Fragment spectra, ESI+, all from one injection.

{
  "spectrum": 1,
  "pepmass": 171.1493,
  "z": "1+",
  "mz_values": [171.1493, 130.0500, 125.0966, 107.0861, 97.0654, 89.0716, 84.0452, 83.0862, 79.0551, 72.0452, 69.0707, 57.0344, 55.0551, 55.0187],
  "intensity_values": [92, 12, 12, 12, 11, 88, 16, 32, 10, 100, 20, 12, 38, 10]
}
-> [M+H]+ of C9H18N2O, probably 3-Cyclohexyl-1,1-dimethylurea, CN(C)C(=O)NC1CCCCC1. Retention time: 95 s.
Ranked candidates for C9H18N2O [M+H]+: 3-Cyclohexyl-1,1-dimethylurea, CN(C)C(=O)NC1CCCCC1, p=75%; N,N,4,4,6-pentamethyl-5,6-dihydro-1,3-oxazin-2-amine, CC1CC(C)(C)N=C(N(C)C)O1, p=4%; none of these, p=21%
Peak assignments: 171.1493: C9H19N2O+ precursor; 125.0966: C8H13O+ (loss of CH6N2); 107.0861: C8H11+ (loss of CH8N2O); 97.0654: C6H9O+ (loss of C3H10N2); 89.0716: C3H9N2O+ (loss of C6H10); 84.0452: C4H6NO+ (loss of C5H13N); 83.0862: C6H11+ (loss of C3H8N2O); 79.0551: C6H7+ (loss of C3H12N2O); 72.0452: C3H6NO+ (loss of C6H13N); 69.0707: C5H9+; 57.0344: C3H5O+; 55.0551: C4H7+; 55.0187: C3H3O+

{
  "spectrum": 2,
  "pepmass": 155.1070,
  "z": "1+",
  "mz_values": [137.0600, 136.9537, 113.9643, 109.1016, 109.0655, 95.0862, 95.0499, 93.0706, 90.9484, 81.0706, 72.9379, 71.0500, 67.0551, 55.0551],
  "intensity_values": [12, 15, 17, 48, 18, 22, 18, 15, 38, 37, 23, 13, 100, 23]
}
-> Likely formula C9H14O2 ([M+H]+, ion C9H15O2+). Retention time: 100 s.
Peak assignments: 109.1016: C8H13+ (loss of CH2O2); 109.0655: C7H9O+ (loss of C2H6O); 95.0862: C7H11+ (loss of C2H4O2); 95.0499: C6H7O+ (loss of C3H8O); 93.0706: C7H9+ (loss of C2H6O2); 81.0706: C6H9+ (loss of C3H6O2); 71.0500: C4H7O+ (loss of C5H8O); 67.0551: C5H7+ (loss of C4H8O2); 55.0551: C4H7+

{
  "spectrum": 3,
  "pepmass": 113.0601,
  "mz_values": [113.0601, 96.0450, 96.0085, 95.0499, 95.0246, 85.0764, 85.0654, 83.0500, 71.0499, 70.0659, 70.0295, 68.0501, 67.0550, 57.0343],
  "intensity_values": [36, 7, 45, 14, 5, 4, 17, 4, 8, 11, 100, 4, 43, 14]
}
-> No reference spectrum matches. No formula scored well. Mass differences fit H2O to 95.0499, CO to 85.0654, CH2O2 to 67.0550. Low-mass fragments fit 95.0499 C6H7O+, 85.0654 C5H9O+, 71.0499 C4H7O+, 70.0295 C3H4NO+, 67.0550 C5H7+, 57.0343 C3H5O+. Retention time: 114 s.

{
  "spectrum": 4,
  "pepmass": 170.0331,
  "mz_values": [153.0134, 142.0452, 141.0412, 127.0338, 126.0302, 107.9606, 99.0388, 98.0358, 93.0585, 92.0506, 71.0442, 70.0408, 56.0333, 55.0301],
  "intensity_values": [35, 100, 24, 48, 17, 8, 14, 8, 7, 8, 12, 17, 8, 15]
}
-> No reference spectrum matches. No formula scored well. Low-mass fragments fit 55.0301 C2H3N2+. Retention time: 82 s.

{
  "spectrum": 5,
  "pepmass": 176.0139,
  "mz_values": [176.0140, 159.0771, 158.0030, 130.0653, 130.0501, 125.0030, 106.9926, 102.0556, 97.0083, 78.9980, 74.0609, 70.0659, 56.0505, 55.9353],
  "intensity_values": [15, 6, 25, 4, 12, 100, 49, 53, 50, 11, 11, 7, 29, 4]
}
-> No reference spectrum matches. No formula scored well. Mass differences fit H2O to 158.0030. Low-mass fragments fit 56.0505 C3H6N+. Retention time: 97 s.

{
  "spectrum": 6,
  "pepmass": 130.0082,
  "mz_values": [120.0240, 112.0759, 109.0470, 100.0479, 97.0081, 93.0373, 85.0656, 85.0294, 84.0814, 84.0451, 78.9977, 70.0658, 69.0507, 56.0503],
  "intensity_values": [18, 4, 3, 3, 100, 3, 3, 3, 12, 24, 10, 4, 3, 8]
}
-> Probably not a sample metabolite as such: aluminium adduct ion, AlC3H5NO3+. Retention time: 127 s.

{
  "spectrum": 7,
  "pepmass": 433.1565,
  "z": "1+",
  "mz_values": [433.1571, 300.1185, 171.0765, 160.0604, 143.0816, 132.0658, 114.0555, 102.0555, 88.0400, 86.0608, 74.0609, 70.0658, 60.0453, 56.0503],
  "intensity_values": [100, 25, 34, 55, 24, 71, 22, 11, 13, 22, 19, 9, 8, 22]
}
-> Ion formula probably C16H25N4O10+. Retention time: 84 s.
Peak assignments: 433.1571: C16H25N4O10+ precursor; 300.1185: C12H18N3O6+; 171.0765: C7H11N2O3+; 160.0604: C6H10NO4+; 143.0816: C6H11N2O2+; 132.0658: C5H10NO3+; 114.0555: C5H8NO2+; 102.0555: C4H8NO2+; 88.0400: C3H6NO2+; 86.0608: C4H8NO+; 74.0609: C3H8NO+; 70.0658: C4H8N+; 60.0453: C2H6NO+; 56.0503: C3H6N+

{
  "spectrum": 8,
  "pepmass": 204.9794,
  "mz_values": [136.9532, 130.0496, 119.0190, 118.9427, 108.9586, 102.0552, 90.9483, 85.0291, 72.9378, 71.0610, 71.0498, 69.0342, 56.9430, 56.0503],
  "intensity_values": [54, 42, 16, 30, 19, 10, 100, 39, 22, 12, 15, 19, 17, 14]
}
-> Probably not a sample metabolite as such: iron adduct ion, FeC5H9O5+. Retention time: 118 s.

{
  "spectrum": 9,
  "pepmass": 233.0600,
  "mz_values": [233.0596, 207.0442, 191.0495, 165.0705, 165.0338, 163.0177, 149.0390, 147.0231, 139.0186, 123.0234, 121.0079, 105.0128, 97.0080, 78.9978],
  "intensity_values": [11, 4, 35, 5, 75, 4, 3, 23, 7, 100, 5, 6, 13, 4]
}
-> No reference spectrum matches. Ranked ion formulas (unconfirmed): C16H9O2+ 0.43; C11H14NaO2S+ 0.10. Mass differences fit C2H2O to 191.0495. Retention time: 118 s.

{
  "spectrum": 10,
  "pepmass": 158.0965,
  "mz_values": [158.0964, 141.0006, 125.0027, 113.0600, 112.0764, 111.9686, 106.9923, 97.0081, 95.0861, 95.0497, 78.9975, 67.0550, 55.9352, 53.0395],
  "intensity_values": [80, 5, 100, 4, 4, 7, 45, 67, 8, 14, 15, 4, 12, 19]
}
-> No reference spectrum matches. No formula scored well. Low-mass fragments fit 95.0861 C7H11+, 53.0395 C4H5+. Retention time: 124 s.

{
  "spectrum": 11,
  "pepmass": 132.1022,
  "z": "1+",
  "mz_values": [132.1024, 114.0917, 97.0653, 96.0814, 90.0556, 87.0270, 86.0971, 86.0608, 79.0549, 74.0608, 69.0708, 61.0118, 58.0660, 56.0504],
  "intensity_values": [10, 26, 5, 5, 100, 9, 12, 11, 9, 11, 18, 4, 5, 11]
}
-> Likely formula C6H13NO2 ([M+H]+, ion C6H14NO2+). Retention time: 83 s.
Ranked candidates for C6H13NO2 [M+H]+: Aminocaproic acid, NCCCCCC(=O)O, p=10%; 4-amino-2-hydroxyhexan-3-one, CCC(N)C(=O)C(C)O, p=3%; none of these, p=87%
Peak assignments: 132.1024: C6H14NO2+ precursor; 114.0917: C6H12NO+ (loss of H2O); 97.0653: C6H9O+ (loss of H2O + NH3); 96.0814: C6H10N+ (loss of 2 H2O); 90.0556: C3H8NO2+ (loss of C3H6); 86.0971: C5H12N+ (loss of CH2O2); 86.0608: C4H8NO+ (loss of C2H6O); 79.0549: C6H7+ (loss of 2 H2O + NH3); 74.0608: C3H8NO+ (loss of C3H6O); 69.0708: C5H9+ (loss of CH5NO2); 58.0660: C3H8N+ (loss of C3H6O2); 56.0504: C3H6N+ (loss of C3H8O2)

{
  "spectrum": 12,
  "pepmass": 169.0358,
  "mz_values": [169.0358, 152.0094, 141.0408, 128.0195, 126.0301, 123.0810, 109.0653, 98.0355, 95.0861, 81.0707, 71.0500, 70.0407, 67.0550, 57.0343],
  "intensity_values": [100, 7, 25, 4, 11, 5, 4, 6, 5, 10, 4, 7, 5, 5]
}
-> [M+H]+ of C5H4N4O3, probably Uric acid, O=c1[nH]c(=O)c2[nH]c(O)nc2[nH]1. Retention time: 88 s.
Ranked candidates for C5H4N4O3 [M+H]+: Uric acid, O=c1[nH]c(=O)c2[nH]c(O)nc2[nH]1, p=83%; 2,4-dihydro-1H-pyrazolo[4,3-d]pyrimidine-3,5,7-trione, O=c1[nH]c(=O)c2[nH][nH]c(=O)c2[nH]1, p=4%; 3-hydroxy-7,9-dihydropurine-2,8-dione, O=c1[nH]c2cnc(=O)n(O)c2[nH]1, p=4%; none of these, p=9%
Peak assignments: 169.0358: C5H5N4O3+ precursor; 141.0408: C4H5N4O2+ (loss of CO); 126.0301: C4H4N3O2+ (loss of HNCO); 98.0355: C3H4N3O+ (loss of C2HNO2); 57.0343: C3H5O+

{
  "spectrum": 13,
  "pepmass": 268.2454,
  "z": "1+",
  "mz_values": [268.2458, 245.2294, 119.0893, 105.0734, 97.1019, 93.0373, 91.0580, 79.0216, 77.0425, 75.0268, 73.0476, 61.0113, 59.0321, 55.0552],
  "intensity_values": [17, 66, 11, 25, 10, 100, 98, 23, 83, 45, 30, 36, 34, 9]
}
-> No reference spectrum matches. No formula scored well. Low-mass fragments fit 55.0552 C4H7+. Retention time: 112 s.

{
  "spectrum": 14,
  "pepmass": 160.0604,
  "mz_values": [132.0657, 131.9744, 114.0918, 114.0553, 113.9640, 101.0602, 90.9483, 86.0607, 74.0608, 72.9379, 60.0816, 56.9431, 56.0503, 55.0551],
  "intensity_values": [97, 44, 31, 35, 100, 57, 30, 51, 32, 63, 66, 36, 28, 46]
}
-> The ion is C6H10NO4+. Possibly formed in the source. Retention time: 102 s.
Peak assignments: 132.0657: C5H10NO3+ (loss of CO); 114.0553: C5H8NO2+ (loss of CH2O2); 101.0602: C5H9O2+ (loss of CHNO2); 86.0607: C4H8NO+ (loss of C2H2O3); 74.0608: C3H8NO+ (loss of C3H2O3); 60.0816: C3H10N+ (loss of C3O4); 56.0503: C3H6N+; 55.0551: C4H7+

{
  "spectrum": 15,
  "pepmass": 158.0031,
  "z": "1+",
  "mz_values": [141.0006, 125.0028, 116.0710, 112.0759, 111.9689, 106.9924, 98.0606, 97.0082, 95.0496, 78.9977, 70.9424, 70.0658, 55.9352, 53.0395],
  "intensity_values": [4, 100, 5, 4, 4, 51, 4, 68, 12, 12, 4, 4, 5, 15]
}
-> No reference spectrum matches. No formula scored well. Low-mass fragments fit 53.0395 C4H5+. Retention time: 125 s.

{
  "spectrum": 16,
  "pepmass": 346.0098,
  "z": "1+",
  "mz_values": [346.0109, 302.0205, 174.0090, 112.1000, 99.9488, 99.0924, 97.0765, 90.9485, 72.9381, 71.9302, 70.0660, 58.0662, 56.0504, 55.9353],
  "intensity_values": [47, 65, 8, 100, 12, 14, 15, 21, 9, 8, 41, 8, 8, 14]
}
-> Probably not a sample metabolite as such: iron adduct ion, FeC10H14N2O8+. Retention time: 123 s.

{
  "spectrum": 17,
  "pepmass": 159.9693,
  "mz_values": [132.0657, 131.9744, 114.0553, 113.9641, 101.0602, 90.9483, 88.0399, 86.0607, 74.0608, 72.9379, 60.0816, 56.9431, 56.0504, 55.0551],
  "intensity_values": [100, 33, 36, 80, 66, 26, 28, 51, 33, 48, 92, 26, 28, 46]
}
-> Likely inorganic or metal-containing ion. A better scan would help confirm this. Retention time: 95 s.

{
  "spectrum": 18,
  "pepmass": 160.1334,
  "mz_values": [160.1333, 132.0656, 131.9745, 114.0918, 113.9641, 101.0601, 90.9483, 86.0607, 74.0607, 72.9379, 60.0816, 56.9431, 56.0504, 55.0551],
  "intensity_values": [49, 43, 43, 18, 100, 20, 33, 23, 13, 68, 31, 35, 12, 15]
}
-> Ion formula probably C8H18NO2+. The call may need more than this one scan. Some main peaks are unassigned, so the spectrum may be mixed. Retention time: 126 s.

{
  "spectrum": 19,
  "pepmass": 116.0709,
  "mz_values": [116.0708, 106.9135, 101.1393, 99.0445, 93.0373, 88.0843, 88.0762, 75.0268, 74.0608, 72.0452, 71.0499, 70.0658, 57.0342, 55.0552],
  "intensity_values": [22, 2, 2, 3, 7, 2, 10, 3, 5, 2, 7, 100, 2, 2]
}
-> [M+H]+ of C5H9NO2; probably Proline, O=C(O)C1CCCN1 or a near isomer. Retention time: 101 s.
Ranked candidates for C5H9NO2 [M+H]+: Proline, O=C(O)C1CCCN1, p=35%; none of these, p=65%
Peak assignments: 116.0708: C5H10NO2+ precursor; 88.0762: C4H10NO+ (loss of CO); 74.0608: C3H8NO+ (loss of C2H2O); 71.0499: C4H7O+ (loss of CH3NO); 70.0658: C4H8N+ (loss of CH2O2)

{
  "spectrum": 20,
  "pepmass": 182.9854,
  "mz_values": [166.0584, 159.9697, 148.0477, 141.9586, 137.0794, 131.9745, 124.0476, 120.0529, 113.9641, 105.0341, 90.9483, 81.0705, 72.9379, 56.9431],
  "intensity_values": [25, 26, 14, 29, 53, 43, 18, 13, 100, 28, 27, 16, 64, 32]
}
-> Likely inorganic or metal-containing ion. Retention time: 116 s.

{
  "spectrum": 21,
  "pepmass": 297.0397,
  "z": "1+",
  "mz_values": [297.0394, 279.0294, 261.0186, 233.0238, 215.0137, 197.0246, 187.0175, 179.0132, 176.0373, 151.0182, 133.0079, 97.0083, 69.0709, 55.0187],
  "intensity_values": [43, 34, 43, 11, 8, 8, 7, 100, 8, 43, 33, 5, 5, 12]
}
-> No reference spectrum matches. Ranked ion formulas (unconfirmed): C11H14NaO6S+ 0.13. Mass differences fit H2O to 279.0294, 2 H2O to 261.0186, CH2O2 + H2O to 233.0238. Low-mass fragments fit 69.0709 C5H9+, 55.0187 C3H3O+. Retention time: 111 s.

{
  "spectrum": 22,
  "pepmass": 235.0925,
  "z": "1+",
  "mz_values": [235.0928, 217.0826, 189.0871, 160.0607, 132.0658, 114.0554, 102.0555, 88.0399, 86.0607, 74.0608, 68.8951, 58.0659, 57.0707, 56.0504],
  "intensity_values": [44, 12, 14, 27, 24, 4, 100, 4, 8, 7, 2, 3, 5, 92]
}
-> [M+H]+ of C8H14N2O6, probably Ethylenediaminetriacetic acid, O=C(O)CNCCN(CC(=O)O)CC(=O)O. Likely class: Carboxylic acids and derivatives. Retention time: 109 s.
Ranked candidates for C8H14N2O6 [M+H]+: Ethylenediaminetriacetic acid, O=C(O)CNCCN(CC(=O)O)CC(=O)O, p=70%; none of these, p=30%
Peak assignments: 235.0928: C8H15N2O6+ precursor; 217.0826: C8H13N2O5+ (loss of H2O); 189.0871: C7H13N2O4+ (loss of CH2O2); 160.0607: C6H10NO4+ (loss of C2H5NO2); 132.0658: C5H10NO3+; 114.0554: C5H8NO2+; 102.0555: C4H8NO2+; 86.0607: C4H8NO+; 74.0608: C3H8NO+; 57.0707: C4H9+; 56.0504: C3H6N+

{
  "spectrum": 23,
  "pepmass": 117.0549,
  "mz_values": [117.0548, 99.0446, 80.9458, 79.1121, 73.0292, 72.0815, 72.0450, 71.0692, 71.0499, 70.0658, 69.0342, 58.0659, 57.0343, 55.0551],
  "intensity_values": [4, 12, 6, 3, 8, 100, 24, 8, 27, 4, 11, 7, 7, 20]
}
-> Likely formula C5H8O3 ([M+H]+, ion C5H9O3+). Some main peaks are unassigned, so the spectrum may be mixed. Retention time: 101 s.

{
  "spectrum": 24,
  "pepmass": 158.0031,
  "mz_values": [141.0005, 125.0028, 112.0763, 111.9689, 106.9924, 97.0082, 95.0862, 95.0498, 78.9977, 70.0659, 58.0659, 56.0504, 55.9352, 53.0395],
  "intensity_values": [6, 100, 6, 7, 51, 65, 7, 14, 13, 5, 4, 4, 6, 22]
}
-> Ion formula probably C7H5NNaS+. Another ion of the same compound would help confirm this. Retention time: 94 s.

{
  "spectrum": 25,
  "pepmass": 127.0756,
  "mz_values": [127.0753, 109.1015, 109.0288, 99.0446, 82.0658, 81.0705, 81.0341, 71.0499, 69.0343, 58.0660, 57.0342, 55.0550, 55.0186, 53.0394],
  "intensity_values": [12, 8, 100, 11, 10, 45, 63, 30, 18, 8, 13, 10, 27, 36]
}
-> The ion is C7H11O2+. Retention time: 118 s.
Peak assignments: 127.0753: C7H11O2+ precursor; 99.0446: C5H7O2+ (loss of C2H4); 81.0705: C6H9+ (loss of CH2O2); 81.0341: C5H5O+ (loss of C2H6O); 71.0499: C4H7O+ (loss of C3H4O); 69.0343: C4H5O+ (loss of C3H6O); 57.0342: C3H5O+ (loss of C4H6O); 55.0550: C4H7+ (loss of C3H4O2); 55.0186: C3H3O+ (loss of C4H8O); 53.0394: C4H5+ (loss of C3H6O2)

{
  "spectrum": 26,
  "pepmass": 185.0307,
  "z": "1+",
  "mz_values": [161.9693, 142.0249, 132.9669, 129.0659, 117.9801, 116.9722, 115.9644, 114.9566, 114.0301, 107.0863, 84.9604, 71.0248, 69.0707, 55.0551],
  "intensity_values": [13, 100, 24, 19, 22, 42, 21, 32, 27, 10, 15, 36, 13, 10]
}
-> Likely formula C5H4N4O4 ([M+H]+, ion C5H5N4O4+). Some main peaks are unassigned, so the spectrum may be mixed. Retention time: 82 s.

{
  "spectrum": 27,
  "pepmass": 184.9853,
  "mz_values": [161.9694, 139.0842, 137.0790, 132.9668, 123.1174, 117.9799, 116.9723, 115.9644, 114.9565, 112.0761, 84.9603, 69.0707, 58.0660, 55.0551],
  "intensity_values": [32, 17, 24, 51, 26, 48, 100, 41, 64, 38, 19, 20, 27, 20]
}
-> Likely inorganic or metal-containing ion. A better scan would help confirm this. Retention time: 107 s.

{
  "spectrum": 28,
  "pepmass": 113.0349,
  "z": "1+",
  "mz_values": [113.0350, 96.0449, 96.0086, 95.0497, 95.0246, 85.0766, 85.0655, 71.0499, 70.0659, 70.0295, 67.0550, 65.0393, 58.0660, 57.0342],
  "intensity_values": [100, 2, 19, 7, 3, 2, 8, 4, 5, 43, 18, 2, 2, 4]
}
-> Tentatively Uracil, O=c1cc[nH]c(=O)[nH]1 (C4H4N2O2, [M+H]+). Retention time: 113 s.
Ranked candidates for C4H4N2O2 [M+H]+: Uracil, O=c1cc[nH]c(=O)[nH]1, p=55%; none of these, p=45%
Peak assignments: 113.0350: C4H5N2O2+ precursor; 96.0086: C4H2NO2+ (loss of NH3); 95.0246: C4H3N2O+ (loss of H2O); 70.0295: C3H4NO+ (loss of HNCO); 57.0342: C3H5O+ (loss of CN2O)

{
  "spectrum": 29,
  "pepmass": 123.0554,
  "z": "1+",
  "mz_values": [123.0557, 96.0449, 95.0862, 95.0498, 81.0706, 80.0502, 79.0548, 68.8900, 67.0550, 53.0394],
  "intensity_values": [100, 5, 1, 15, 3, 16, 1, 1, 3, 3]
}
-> [M+H]+ of C6H6N2O, probably Nicotinamide, NC(=O)c1cccnc1. Retention time: 99 s.
Ranked candidates for C6H6N2O [M+H]+: Nicotinamide, NC(=O)c1cccnc1, p=82%; none of these, p=18%
Peak assignments: 123.0557: C6H7N2O+ precursor; 96.0449: C5H6NO+ (loss of HCN); 80.0502: C5H6N+ (loss of HNCO); 67.0550: C5H7+ (loss of CN2O); 53.0394: C4H5+ (loss of C2H2N2O)

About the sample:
Source: Mus musculus domesticus
Mass spectrometer: Q Exactive
Sample metadata: material: serum
Data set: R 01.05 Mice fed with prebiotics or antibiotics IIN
